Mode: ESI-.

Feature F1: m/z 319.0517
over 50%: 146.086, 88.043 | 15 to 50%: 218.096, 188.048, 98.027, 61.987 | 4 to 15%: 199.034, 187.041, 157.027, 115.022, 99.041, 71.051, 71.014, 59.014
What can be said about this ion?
Fragments with one fitting formula: 71.014 C3H3O2-, 59.014 C2H3O2-. tR 270 s.

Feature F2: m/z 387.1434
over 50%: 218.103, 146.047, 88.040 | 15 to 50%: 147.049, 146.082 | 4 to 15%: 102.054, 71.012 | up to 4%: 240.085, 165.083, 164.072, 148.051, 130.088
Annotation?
Fragments with one fitting formula: 146.082 C6H12NO3-, 88.040 C3H6NO2-. tR 270 s.

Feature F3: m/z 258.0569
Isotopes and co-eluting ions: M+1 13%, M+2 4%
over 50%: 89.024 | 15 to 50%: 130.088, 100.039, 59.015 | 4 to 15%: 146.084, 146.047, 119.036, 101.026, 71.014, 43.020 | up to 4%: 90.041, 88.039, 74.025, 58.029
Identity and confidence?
Tentative composition C8H15ClNO6-. What was isolated is the M+2 isotope of that ion. (p = 0.66). tR 269 s.

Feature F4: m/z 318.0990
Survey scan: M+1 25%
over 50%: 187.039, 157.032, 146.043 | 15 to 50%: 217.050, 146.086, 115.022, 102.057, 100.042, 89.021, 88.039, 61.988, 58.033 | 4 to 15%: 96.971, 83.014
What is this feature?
Fragments with one fitting formula: 102.057 C4H8NO2-, 100.042 C4H6NO2-, 88.039 C3H6NO2-, 83.014 C4H3O2-. tR 270 s.

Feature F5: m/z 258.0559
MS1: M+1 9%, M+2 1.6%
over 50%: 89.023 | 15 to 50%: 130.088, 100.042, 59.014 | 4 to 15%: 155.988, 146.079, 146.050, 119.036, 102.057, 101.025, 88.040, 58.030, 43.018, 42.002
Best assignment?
Tentative composition C8H15ClNO6-. What was isolated is the M+2 isotope of that ion. tR 270 s.

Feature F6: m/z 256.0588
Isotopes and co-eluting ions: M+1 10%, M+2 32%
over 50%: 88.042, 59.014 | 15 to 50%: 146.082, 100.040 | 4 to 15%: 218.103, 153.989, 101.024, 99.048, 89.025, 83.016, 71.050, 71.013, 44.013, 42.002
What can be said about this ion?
Tentatively N-acetylglucosamine, CC(=O)NC1C(O)OC(CO)C(O)C1O or a related isomer (C8H15NO6, [M+Cl]-). (p = 0.56). tR 270 s.
Possible structures (probability): N-acetylglucosamine, CC(=O)NC1C(O)OC(CO)C(O)C1O as [M+Cl]-, p=36%; N-Acetyl-D-Mannosamine, CC(=O)NC(C=O)C(O)C(O)C(O)CO as [M+Cl]-, p=8%; N-(2-chloroethyl)-2,3,4,5,6-pentahydroxyhexanamide, O=C(NCCCl)C(O)C(O)C(O)C(O)CO as [M-H]-, p=8%; CC(=O)NC1C(O)OC(C(O)CO)C1O as [M+Cl]- (in silico), p=3%; other, p=45%
Assigned peaks: 44.013 = CH2NO-; 59.014 = C2H3O2-; 71.013 = C3H3O2-; 71.050 = C4H7O-; 88.042 = C3H6NO2-; 89.025 = C3H5O3-; 100.040 = C4H6NO2-; 101.024 = C4H5O3-; 146.082 = C6H12NO3-

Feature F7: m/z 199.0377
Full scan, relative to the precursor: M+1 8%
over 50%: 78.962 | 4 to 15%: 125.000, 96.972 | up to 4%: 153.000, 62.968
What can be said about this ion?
Likely inorganic or metal-containing ion. (p = 0.80). tR 270 s.

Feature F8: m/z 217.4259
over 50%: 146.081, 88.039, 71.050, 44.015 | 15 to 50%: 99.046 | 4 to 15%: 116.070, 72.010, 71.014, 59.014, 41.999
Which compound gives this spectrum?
No confident match or formula. The spectrum may be mixed. tR 269 s.

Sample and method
Sample origin: Homo sapiens
Acquired on: ABI Sciex 6600 TripleTOF
Genotype: circLARP2 knockout
Material: Cultured cells
Strain: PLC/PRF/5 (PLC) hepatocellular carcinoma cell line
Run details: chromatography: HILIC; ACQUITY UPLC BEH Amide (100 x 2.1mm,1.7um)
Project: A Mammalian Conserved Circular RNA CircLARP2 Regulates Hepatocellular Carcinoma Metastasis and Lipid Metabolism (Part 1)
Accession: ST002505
